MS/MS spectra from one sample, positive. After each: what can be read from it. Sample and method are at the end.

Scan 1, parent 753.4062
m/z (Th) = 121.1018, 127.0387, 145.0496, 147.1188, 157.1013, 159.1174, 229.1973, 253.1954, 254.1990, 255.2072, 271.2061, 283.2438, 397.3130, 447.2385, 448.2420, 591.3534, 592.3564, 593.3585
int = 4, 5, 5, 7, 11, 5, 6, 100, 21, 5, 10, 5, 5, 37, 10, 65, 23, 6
assignment = -, C6H7O3+, C6H9O4+, -, C12H13+, C12H15+, -, C19H25+, -, -, C19H27O+, -, -, C25H35O7+, -, C33H51O9+ loss of C6H10O5, -, -
Best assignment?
Likely formula C39H60O14 ([M+H]+, ion C39H61O14+). Confidence 0.79. Retention 5.3 min.

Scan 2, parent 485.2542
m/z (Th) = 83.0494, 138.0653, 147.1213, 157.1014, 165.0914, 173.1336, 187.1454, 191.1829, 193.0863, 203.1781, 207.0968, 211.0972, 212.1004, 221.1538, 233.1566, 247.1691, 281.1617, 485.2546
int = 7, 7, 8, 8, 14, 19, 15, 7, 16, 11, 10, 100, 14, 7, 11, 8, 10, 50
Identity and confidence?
Small ions: 165.0914 C10H13O2+, 157.1014 C12H13+, 83.0494 C5H7O+. No formula scored well. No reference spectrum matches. Retention 5.1 min.

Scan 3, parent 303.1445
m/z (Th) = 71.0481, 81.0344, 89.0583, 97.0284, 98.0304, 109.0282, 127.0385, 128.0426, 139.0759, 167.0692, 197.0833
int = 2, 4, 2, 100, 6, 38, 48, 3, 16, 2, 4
assignment = -, C5H5O+, -, C5H5O2+, -, C6H5O2+ loss of C8H18O5, C6H7O3+ loss of C8H16O4, -, C8H11O2+ loss of C6H12O5, -, -
Best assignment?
Best ion formula, uncertain: C14H23O7+. Confidence 0.77. Retention 7.8 min.

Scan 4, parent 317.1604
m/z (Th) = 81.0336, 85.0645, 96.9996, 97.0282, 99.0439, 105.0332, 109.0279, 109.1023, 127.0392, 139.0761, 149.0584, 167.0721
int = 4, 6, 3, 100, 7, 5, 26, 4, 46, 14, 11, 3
assignment = -, C5H9O+, -, C5H5O2+, C5H7O2+, C7H5O+, C6H5O2+, -, C6H7O3+ loss of C9H18O4, C8H11O2+ loss of C7H14O5, -, -
Annotation?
Best ion formula, uncertain: C15H25O7+. Confidence 0.86. Retention 8.6 min.

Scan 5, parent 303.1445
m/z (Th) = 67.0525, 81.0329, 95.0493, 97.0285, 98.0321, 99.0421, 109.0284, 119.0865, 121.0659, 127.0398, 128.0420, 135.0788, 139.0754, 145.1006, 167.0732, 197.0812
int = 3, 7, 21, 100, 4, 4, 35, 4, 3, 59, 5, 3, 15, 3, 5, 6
assignment = -, C5H5O+, C6H7O+, C5H5O2+, -, -, C6H5O2+ loss of C8H18O5, -, -, C6H7O3+ loss of C8H16O4, -, -, C8H11O2+ loss of C6H12O5, -, -, C10H13O4+ loss of C4H10O3
What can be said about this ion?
Best ion formula, uncertain: C14H23O7+. Confidence 0.77. Retention 8.4 min.
Structure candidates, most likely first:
CC(C)C(=O)OC1C(O)OC(CO)C(O)C1OC(=O)C(C)C as [M+H-H2O]+ (in silico), p=0.13
CCCC(=O)OC1C2OCC(O2)C(O)C1OC(=O)CCC as [M+H]+, p=0.05
not listed, p=0.82

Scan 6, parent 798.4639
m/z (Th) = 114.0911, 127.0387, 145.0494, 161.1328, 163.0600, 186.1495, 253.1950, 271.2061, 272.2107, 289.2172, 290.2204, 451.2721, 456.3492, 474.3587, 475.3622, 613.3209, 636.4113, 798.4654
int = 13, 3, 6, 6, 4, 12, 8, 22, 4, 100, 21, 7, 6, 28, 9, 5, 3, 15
assignment = C6H12NO+, -, C6H9O4+, C12H17+, -, C10H20NO2+, C19H25+, C19H27O+, -, C19H29O2+, -, -, C29H46NO3+, C29H48NO4+, -, C31H49O12+ loss of C10H19NO2, -, precursor
Annotation?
Likely formula C41H67NO14 ([M+H]+, ion C41H68NO14+). Confidence 0.77. Retention 5.3 min.

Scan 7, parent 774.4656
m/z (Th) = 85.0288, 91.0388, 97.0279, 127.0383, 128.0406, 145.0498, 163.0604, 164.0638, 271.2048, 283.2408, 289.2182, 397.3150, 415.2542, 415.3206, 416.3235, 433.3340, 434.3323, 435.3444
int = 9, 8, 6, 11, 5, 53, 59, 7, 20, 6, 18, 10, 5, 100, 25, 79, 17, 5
assignment = C4H5O2+, C3H7O3+, C5H5O2+, C6H7O3+, -, C6H9O4+, C6H11O5+, -, C19H27O+, C21H31+, -, -, C18H39O10+, C27H43O3+, -, -, -, -
What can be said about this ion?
Likely formula C39H64O14 ([M+NH4]+, ion C39H68NO14+). Confidence 0.90. Retention 6.3 min.
Structure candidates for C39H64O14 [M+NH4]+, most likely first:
CC1CCC2(OC1)OC1C(O)C3C4CCC5CC(OC6OC(CO)C(O)C(O)C6OC6OC(CO)C(O)C(O)C6O)CCC5(C)C4CCC3(C)C1C2C, p=0.18
Anemarrhenasaponin a2, CC1CCC2(OC1)OC1CC3C4CCC5CC(OC6OC(CO)C(O)C(O)C6OC6OC(CO)C(O)C(O)C6O)C(O)CC5(C)C4CCC3(C)C1C2C, p=0.17
CC1CCC2(OC1)OC1CC3C4CCC5CC(OC6OC(CO)C(OC7OC(CO)C(O)C(O)C7O)C(O)C6O)C(O)CC5(C)C4CCC3(C)C1C2C, p=0.04
CC1CCC2(OC1)OC1CC3C4CCC5CC(OC6OC(CO)C(O)C(O)C6OC6OC(CO)C(O)C(O)C6O)CCC5(C)C4CCC3(C)C1(O)C2C, p=0.04
CC1CCC2(OC1)OC1CC3C4CCC5CC(OC6OC(CO)C(O)C(O)C6OC6OC(CO)C(O)C(O)C6O)CC(O)C5(C)C4CCC3(C)C1C2C, p=0.03
not listed, p=0.54

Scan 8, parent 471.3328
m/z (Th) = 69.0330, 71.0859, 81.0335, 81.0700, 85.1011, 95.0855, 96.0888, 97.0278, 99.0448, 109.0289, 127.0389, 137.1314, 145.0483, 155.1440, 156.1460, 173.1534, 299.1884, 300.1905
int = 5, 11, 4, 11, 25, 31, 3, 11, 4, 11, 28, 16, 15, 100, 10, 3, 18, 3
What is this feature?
Small ions: 127.0389 C6H7O3+, 109.0289 C6H5O2+, 95.0855 C7H11+, 85.1011 C6H13+, 81.0700 C6H9+, 71.0859 C5H11+. No formula scored well. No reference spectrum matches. Retention 7.7 min.

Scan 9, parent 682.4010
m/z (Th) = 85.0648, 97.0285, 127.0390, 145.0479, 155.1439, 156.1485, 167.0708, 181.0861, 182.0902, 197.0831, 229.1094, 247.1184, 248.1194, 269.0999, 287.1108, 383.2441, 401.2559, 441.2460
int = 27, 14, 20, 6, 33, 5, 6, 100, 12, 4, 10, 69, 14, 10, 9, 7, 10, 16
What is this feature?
Small ions: 167.0708 C9H11O3+, 127.0390 C6H7O3+, 97.0285 C5H5O2+, 85.0648 C5H9O+. No formula scored well. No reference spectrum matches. Retention 7.3 min.

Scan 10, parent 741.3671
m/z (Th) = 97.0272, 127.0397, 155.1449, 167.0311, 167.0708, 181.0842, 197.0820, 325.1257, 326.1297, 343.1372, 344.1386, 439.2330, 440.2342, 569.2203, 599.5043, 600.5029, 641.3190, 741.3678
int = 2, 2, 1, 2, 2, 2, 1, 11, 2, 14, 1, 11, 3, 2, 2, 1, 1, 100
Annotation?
Small ions: 167.0708 C9H11O3+. No formula scored well. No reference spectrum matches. Retention 7.8 min.

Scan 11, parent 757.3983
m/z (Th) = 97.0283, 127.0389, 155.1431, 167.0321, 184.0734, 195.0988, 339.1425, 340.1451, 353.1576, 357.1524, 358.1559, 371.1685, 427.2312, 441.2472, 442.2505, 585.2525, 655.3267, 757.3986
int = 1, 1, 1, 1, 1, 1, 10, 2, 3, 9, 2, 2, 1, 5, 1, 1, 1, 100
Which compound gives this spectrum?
Small ions: 155.1431 C10H19O+, 127.0389 C6H7O3+, 97.0283 C5H5O2+. No formula scored well. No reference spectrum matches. Retention 8.3 min.

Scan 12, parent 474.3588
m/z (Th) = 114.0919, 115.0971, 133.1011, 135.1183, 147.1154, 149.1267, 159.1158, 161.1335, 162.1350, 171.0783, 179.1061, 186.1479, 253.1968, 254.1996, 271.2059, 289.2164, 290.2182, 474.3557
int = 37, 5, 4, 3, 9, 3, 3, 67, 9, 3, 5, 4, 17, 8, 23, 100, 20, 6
assignment = C6H12NO+, -, -, -, -, -, -, -, -, -, C11H15O2+, -, -, -, C19H27O+, C19H29O2+ loss of C10H19NO2, -, precursor
What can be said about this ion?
Best ion formula, uncertain: C29H48NO4+. The call may need more than this one scan. Confidence 0.60. Retention 5.3 min.

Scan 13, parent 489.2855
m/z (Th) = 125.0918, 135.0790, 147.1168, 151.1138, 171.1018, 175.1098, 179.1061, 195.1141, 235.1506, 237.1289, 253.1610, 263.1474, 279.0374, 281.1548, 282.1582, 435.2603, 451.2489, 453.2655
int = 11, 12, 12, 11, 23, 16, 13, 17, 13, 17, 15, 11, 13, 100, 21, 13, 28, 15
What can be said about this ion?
Composition C28H41O7+; not identified further. Retention 5.2 min.

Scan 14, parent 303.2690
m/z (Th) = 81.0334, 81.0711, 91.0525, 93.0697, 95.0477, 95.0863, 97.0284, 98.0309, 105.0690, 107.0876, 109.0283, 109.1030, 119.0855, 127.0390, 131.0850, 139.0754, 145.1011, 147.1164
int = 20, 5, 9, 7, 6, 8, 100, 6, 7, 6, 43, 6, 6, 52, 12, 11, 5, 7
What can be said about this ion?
Composition C21H35O+; not identified further. This scan alone may not settle the call. Some main peaks are unassigned, so the spectrum may be mixed. Retention 8.6 min.

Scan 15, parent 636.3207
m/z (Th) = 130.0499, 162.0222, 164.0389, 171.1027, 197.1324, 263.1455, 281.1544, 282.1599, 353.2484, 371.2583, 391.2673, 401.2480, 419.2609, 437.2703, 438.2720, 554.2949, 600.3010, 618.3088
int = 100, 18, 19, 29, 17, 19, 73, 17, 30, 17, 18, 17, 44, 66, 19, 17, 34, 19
assignment = C5H8NO3+, C5H8NO3S+, -, -, C15H17+, C16H23OS+, C19H21O2+, -, C24H33O2+, C24H35O3+, -, -, C25H39O3S+, -, -, C32H44NO5S+ loss of CH6O4, C33H46NO7S+ loss of 2 H2O, C33H48NO8S+ loss of H2O
What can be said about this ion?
Likely formula C33H49NO9S ([M+H]+, ion C33H50NO9S+). Confidence 0.75. Retention 5.1 min.

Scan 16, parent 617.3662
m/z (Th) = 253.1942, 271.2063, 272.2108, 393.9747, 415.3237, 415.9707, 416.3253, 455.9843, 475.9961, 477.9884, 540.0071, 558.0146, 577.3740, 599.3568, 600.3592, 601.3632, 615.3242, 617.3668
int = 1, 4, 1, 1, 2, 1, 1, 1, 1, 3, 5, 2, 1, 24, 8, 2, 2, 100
assignment = C19H25+, C19H27O+, -, -, -, -, -, -, -, -, -, -, -, C33H52NaO8+ loss of H2O, -, -, -, precursor
What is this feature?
[M+Na]+ of C33H54O9; a weak lead is CC(CCC1(O)OC2CC3C4CC=C5CC(O)CCC5(C)C4CCC3(C)C2C1C)COC1OC(CO)C(O)C(O)C1O or something close to it. Confidence 0.60. Retention 5.4 min.

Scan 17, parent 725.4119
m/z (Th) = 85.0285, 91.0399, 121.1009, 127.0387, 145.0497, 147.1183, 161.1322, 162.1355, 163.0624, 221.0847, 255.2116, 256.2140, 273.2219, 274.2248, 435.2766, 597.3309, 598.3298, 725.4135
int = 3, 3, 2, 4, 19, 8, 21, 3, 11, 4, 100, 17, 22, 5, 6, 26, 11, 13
assignment = -, -, -, C6H7O3+, C6H9O4+, -, C12H17+, -, -, -, C19H27+, -, C19H29O+, -, -, -, -, precursor
Which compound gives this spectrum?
Best ion formula, uncertain: C38H61O13+. Another ion of the same compound would help confirm this. Confidence 0.52. Retention 5.1 min.

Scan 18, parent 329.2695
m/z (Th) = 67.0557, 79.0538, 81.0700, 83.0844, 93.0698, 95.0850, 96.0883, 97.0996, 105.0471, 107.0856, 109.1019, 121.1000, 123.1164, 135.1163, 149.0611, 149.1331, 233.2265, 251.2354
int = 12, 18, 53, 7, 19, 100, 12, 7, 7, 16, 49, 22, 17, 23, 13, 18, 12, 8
assignment = -, C6H7+, C6H9+, -, C7H9+, C7H11+, -, -, -, C8H11+, C8H13+, -, C9H15+, C10H15+ loss of C9H22O4, -, C11H17+ loss of C8H20O4, C17H29+ loss of C2H8O4, -
Best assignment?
[M+H]+ of C19H36O4; a weak lead is Avocadene 1-acetate, C=CCCCCCCCCCCCC(O)CC(O)COC(C)=O or something close to it. Confidence 0.66. Retention 7.7 min.
Structure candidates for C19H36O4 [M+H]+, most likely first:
Avocadene 1-acetate, C=CCCCCCCCCCCCC(O)CC(O)COC(C)=O, p=0.66
[(3R,5R)-1,3-dihydroxyheptadec-16-en-5-yl] acetate, C=CCCCCCCCCCCC(CC(O)CCO)OC(C)=O, p=0.07
3,5-dihydroxyheptadec-16-enyl acetate, C=CCCCCCCCCCCC(O)CC(O)CCOC(C)=O, p=0.05
1,5-dihydroxyheptadec-16-en-3-yl acetate, C=CCCCCCCCCCCC(O)CC(CCO)OC(C)=O, p=0.04
not listed, p=0.18

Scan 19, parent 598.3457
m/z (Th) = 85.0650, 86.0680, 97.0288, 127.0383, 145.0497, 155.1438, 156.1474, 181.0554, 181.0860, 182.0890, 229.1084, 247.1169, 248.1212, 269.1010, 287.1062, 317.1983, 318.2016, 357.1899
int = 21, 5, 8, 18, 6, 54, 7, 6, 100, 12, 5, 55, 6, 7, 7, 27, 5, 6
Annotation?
Small ions: 145.0497 C6H9O4+, 97.0288 C5H5O2+, 85.0650 C5H9O+. No formula scored well. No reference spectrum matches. Retention 5.9 min.

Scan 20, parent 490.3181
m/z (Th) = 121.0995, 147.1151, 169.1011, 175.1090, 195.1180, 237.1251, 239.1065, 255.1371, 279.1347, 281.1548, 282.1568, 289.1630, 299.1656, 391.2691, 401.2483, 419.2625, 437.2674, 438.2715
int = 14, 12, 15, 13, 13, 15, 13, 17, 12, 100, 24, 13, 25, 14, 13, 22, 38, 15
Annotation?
Likely formula C28H40O6 ([M+NH4]+, ion C28H44NO6+). Retention 5.8 min.

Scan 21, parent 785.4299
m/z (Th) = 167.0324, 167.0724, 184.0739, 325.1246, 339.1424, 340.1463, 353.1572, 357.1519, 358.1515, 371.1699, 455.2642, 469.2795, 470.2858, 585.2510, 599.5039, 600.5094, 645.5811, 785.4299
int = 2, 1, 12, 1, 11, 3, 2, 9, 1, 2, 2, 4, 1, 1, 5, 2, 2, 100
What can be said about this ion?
No formula scored well. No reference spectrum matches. Retention 8.9 min.

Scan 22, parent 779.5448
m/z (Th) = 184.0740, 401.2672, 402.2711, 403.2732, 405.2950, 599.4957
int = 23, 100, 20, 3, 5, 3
assignment = C9H12O4+•, -, -, -, -, -
Identity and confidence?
Best ion formula, uncertain: C46H76NaO8+. Another ion of the same compound would help confirm this. Confidence 0.68. Retention 8.5 min.

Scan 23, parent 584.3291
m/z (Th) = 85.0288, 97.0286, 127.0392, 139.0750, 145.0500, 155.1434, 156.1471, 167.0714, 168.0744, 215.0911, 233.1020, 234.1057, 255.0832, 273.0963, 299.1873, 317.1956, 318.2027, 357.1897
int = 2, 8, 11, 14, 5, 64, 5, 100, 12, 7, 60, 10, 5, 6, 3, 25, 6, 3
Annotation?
Small ions: 155.1434 C10H19O+, 127.0392 C6H7O3+, 97.0286 C5H5O2+. No formula scored well. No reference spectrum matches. Retention 5.7 min.

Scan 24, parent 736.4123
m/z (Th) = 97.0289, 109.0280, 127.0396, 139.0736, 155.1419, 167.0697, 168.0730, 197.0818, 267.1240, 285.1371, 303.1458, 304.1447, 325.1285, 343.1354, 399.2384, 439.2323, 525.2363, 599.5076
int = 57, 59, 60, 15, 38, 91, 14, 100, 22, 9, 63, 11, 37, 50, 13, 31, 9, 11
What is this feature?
Small ions: 127.0396 C6H7O3+, 97.0289 C5H5O2+. No formula scored well. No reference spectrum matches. Retention 7.8 min.

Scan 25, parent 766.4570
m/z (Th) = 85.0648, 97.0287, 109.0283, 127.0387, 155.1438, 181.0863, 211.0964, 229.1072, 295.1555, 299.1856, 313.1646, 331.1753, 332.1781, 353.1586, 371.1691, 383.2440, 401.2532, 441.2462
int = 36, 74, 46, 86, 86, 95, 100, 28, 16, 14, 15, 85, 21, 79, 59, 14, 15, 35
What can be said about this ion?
Small ions: 127.0387 C6H7O3+, 109.0283 C6H5O2+, 97.0287 C5H5O2+, 85.0648 C5H9O+. No formula scored well. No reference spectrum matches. Retention 8.5 min.

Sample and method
Source given for the study: food metagenome
Mass spectrometer: maXis
Setting: solid material, frozen
Material: Tomatoes_green_raw
Food category: food_source_plant
Method: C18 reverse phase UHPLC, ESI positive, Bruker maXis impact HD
Extract: ethanol-water (19:1)
Title: GFOP - Food - Beverage - Data set 1
